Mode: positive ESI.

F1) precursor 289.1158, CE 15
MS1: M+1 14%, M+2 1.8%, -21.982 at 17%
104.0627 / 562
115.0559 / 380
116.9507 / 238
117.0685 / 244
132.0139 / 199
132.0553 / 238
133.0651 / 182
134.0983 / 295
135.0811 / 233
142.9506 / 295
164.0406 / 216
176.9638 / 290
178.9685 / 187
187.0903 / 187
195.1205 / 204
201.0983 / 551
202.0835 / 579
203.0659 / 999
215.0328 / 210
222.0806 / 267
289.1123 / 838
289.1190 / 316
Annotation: Ion formula probably C13H18N2NaO4+. The call may need more than this one scan. RT = 3.5 min

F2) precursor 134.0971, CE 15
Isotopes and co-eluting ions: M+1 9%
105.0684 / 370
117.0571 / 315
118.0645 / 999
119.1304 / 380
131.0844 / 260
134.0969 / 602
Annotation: Ion formula probably C9H12N+. Possibly formed in the source. RT = 3.5 min

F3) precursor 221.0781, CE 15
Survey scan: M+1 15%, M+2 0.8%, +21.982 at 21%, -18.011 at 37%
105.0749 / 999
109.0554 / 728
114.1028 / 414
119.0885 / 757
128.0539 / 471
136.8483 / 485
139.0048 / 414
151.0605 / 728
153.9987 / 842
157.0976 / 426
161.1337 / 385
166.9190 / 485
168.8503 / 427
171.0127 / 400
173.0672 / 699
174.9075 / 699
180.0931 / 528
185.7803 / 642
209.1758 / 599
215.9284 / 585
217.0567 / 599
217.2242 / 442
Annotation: Ion formula probably C10H14NaO4+. Another ion of the same compound would help confirm this. Much of the strong signal is not assigned to this ion. RT = 3.5 min

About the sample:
Acquired on: Waters SYNAPT G2-S
